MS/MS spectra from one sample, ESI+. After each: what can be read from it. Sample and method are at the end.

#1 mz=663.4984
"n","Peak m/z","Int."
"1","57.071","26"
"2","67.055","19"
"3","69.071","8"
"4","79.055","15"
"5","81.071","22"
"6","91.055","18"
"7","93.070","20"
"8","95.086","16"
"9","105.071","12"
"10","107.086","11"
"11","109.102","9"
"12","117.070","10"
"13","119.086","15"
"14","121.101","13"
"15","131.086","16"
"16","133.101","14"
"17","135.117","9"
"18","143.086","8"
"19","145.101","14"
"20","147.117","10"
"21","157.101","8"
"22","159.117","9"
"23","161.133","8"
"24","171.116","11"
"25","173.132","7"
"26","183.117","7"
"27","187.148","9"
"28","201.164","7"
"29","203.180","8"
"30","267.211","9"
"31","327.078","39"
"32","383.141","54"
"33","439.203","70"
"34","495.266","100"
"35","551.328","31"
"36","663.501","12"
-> Tentative composition C43H67O5+. This scan alone may not settle the call. tR 11.7 min.

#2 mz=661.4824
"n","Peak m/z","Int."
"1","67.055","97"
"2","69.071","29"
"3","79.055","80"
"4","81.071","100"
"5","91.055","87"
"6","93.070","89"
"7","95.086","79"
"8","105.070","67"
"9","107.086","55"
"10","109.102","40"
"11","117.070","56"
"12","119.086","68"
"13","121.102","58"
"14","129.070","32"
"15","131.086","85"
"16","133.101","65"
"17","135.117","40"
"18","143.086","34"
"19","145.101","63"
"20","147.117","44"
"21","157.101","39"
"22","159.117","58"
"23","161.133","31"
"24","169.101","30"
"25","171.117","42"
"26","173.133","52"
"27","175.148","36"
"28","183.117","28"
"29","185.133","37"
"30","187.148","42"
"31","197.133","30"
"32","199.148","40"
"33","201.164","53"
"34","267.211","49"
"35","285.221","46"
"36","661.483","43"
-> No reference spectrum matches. No formula scored well. Low-mass fragments fit 173.133 C13H17+, 171.117 C13H15+, 169.101 C13H13+, 161.133 C12H17+, 159.117 C12H15+, 147.117 C11H15+, 145.101 C11H13+, 143.086 C11H11+, 135.117 C10H15+, 133.101 C10H13+, 131.086 C10H11+, 129.070 C10H9+, 121.102 C9H13+, 119.086 C9H11+, 117.070 C9H9+, 109.102 C8H13+, 107.086 C8H11+, 105.070 C8H9+, 95.086 C7H11+, 93.070 C7H9+, 91.055 C7H7+, 81.071 C6H9+, 79.055 C6H7+. Possible markers: 91.055 (benzyl or tropylium). tR 11.4 min.

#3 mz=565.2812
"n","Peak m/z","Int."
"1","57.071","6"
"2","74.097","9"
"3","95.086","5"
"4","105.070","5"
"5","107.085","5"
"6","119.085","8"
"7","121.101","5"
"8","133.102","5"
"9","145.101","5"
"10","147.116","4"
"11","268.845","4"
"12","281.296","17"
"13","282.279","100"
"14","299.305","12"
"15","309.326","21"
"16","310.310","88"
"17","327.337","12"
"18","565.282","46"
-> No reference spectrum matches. No formula scored well. Low-mass fragments fit 145.101 C11H13+, 105.070 C8H9+, 74.097 C4H12N+. tR 11.3 min.

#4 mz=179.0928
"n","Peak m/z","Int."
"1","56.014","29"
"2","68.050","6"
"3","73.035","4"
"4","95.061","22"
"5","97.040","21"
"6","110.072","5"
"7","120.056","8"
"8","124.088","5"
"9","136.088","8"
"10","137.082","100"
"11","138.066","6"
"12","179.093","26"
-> Tentative composition C8H11N4O+. Confidence 0.80. tR 11.7 min.
Peak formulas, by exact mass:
179.093 C8H11N4O+ (precursor)
138.066 C6H8N3O+ (loss of C2H3N)
137.082 C6H9N4+ (loss of C2H2O)
136.088 C7H10N3+ (loss of HNCO)
124.088 C6H10N3+ (loss of C2HNO)
120.056 C6H6N3+ (loss of C2H5NO)
110.072 C5H8N3+ (loss of C3H3NO)
97.040 C4H5N2O+ (loss of C4H6N2)
95.061 C5H7N2+ (loss of C3H4N2O)
68.050 C4H6N+ (loss of C4H5N3O)
56.014 C2H2NO+ (loss of C6H9N3)

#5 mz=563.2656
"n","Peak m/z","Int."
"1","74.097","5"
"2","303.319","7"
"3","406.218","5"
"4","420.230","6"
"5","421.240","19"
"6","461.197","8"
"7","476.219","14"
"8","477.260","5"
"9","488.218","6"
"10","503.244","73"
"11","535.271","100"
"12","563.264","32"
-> Tentative composition C34H35N4O4+. Confidence 0.82. tR 11.6 min.
Peak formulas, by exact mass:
563.264 C34H35N4O4+ (precursor)
535.271 C33H35N4O3+ (loss of CO)
503.244 C32H31N4O2+ (loss of C2H4O2)
420.230 C25H30N3O3+ (loss of C9H5NO)
406.218 C29H28NO+ (loss of C5H7N3O3)
74.097 C4H12N+
Chance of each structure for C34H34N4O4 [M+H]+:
0.20 C=CC1=C(C)c2cc3[nH]c(cc4nc(cc5[nH]c(cc1n2)c(C)c5CCC(=O)O)C(CCOC=O)=C4C)c(C)c3C=C
0.80 other

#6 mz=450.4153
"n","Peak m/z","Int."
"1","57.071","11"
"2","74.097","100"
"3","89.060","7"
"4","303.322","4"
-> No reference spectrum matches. No formula scored well. Low-mass fragments fit 89.060 C4H9O2+, 74.097 C4H12N+. tR 11.2 min.

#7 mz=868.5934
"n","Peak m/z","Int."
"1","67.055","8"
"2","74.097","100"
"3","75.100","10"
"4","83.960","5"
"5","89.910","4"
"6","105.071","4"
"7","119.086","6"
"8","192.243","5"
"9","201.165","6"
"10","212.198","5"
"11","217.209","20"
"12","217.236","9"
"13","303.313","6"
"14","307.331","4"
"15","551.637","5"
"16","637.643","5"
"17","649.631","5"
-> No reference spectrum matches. No formula scored well. Low-mass fragments fit 119.086 C9H11+, 74.097 C4H12N+, 67.055 C5H7+. tR 11.4 min.

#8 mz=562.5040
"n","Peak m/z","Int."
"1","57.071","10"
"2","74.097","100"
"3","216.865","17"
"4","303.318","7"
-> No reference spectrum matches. Ranked ion formulas (unconfirmed): C32H68NO6+, score 0.33. Low-mass fragments fit 74.097 C4H12N+. tR 11.4 min.

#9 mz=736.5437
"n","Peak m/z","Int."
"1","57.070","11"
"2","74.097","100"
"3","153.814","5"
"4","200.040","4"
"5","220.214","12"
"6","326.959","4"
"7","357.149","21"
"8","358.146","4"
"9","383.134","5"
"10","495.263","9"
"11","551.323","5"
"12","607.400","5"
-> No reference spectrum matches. No formula scored well. Low-mass fragments fit 74.097 C4H12N+, 57.070 C4H9+. tR 12.0 min.

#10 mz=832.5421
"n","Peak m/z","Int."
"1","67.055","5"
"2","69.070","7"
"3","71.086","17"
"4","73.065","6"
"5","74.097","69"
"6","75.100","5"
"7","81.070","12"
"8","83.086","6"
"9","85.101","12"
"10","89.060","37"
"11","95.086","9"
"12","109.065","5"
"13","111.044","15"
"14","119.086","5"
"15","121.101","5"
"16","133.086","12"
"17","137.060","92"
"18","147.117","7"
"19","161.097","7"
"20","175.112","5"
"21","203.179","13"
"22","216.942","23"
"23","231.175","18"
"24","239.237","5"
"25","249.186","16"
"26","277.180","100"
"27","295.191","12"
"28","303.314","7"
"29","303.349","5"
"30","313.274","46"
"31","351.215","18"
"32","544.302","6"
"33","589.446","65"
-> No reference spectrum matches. No formula scored well. Low-mass fragments fit 133.086 C6H13O3+, 111.044 C6H7O2+, 95.086 C7H11+, 89.060 C4H9O2+, 85.101 C6H13+, 83.086 C6H11+, 81.070 C6H9+, 74.097 C4H12N+, 73.065 C4H9O+, 71.086 C5H11+, 69.070 C5H9+, 67.055 C5H7+. Possible markers: 89.060 (polyethylene glycol unit). tR 11.3 min.

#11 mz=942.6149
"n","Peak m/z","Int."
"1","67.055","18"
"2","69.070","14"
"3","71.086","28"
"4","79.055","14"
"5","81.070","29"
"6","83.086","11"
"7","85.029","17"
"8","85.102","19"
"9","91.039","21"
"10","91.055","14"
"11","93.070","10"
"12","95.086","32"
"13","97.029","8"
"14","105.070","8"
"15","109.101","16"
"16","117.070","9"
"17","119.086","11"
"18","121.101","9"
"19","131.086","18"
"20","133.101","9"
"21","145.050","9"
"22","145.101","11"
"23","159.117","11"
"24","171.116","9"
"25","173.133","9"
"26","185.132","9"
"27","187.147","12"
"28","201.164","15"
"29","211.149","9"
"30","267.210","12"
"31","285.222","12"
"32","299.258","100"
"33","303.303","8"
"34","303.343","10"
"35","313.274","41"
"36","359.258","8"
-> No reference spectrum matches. No formula scored well. Low-mass fragments fit 173.133 C13H17+, 159.117 C12H15+, 145.101 C11H13+, 145.050 C6H9O4+, 133.101 C10H13+, 131.086 C10H11+, 121.101 C9H13+, 119.086 C9H11+, 117.070 C9H9+, 109.101 C8H13+, 105.070 C8H9+, 97.029 C5H5O2+, 95.086 C7H11+, 93.070 C7H9+, 91.055 C7H7+, 91.039 C3H7O3+, 85.102 C6H13+, 85.029 C4H5O2+, 83.086 C6H11+, 81.070 C6H9+, 79.055 C6H7+, 71.086 C5H11+, 69.070 C5H9+. tR 11.6 min.

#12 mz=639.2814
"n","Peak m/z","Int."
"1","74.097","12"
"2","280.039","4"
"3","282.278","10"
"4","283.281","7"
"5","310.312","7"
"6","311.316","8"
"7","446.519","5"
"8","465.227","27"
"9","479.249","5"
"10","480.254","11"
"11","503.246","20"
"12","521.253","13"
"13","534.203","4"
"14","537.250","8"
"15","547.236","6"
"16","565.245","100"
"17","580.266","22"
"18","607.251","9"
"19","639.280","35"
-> Tentative composition C36H39N4O7+. Confidence 0.61. tR 11.1 min.
Peak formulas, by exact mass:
639.280 C36H39N4O7+ (precursor)
565.245 C33H33N4O5+ (loss of C3H6O2)
547.236 C33H31N4O4+ (loss of C3H8O3)
537.250 C32H33N4O4+ (loss of C4H6O3)
534.203 C32H28N3O5+ (loss of C4H11NO2)
521.253 C29H35N3O6+•
503.246 C32H31N4O2+ (loss of C4H8O5)
480.254 C32H34NO3+ (loss of C4H5N3O4)
479.249 C35H31N2+ (loss of CH8N2O7)
465.227 C26H31N3O5+•
74.097 C4H12N+

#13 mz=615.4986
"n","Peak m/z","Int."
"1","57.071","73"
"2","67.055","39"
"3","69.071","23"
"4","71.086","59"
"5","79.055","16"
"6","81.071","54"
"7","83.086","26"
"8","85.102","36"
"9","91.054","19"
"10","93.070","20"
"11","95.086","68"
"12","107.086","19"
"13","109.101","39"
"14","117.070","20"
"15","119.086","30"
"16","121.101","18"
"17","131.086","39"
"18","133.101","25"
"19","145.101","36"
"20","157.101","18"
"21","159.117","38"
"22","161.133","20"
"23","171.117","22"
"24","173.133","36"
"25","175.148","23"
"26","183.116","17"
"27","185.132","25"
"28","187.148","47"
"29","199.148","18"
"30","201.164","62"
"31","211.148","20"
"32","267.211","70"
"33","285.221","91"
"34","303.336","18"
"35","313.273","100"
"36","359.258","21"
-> Composition C39H67O5+; not identified further. Confidence 0.99. tR 11.8 min.
Peak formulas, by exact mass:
359.258 C23H35O3+
285.221 C20H29O+
267.211 C20H27+
211.148 C16H19+
201.164 C15H21+
199.148 C15H19+
187.148 C14H19+
185.132 C14H17+
183.116 C14H15+
175.148 C13H19+
173.133 C13H17+
171.117 C13H15+
161.133 C12H17+
159.117 C12H15+
157.101 C12H13+
145.101 C11H13+
133.101 C10H13+
131.086 C10H11+
121.101 C9H13+
119.086 C9H11+
117.070 C9H9+
109.101 C8H13+
107.086 C8H11+
95.086 C7H11+
93.070 C7H9+
91.054 C7H7+
85.102 C6H13+
83.086 C6H11+
81.071 C6H9+
79.055 C6H7+
71.086 C5H11+
69.071 C5H9+
67.055 C5H7+
57.071 C4H9+

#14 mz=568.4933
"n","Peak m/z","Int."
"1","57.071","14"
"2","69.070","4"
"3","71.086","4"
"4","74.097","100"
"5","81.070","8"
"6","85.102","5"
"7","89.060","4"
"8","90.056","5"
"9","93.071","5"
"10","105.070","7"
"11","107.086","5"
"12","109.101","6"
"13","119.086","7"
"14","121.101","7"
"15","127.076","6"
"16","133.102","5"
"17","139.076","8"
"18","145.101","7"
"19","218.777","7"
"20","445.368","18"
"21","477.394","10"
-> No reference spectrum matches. Ranked ion formulas (unconfirmed): C34H66NO5+, score 0.68. Under C34H66NO5+: fragments: 145.101 C11H13+, 139.076 C8H11O2+, 133.102 C10H13+, 127.076 C7H11O2+, 121.101 C9H13+, 119.086 C9H11+, 109.101 C8H13+, 107.086 C8H11+, 105.070 C8H9+, 93.071 C7H9+, 85.102 C6H13+, 81.070 C6H9+, 71.086 C5H11+, 69.070 C5H9+, 57.071 C4H9+. tR 11.4 min.

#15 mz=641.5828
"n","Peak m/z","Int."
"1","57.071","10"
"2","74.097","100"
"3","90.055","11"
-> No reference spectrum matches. Ranked ion formulas (unconfirmed): C38H77N2O5+, score 0.42. Low-mass fragments fit 90.055 C3H8NO2+, 74.097 C4H12N+. tR 11.1 min.

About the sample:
Source given for the study: environmental samples
Instrument: Q Exactive HF
Preparation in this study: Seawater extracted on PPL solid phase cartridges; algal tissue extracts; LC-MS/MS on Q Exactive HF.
Material: algal tissue extract
Setting: kelp forest site 2
Project: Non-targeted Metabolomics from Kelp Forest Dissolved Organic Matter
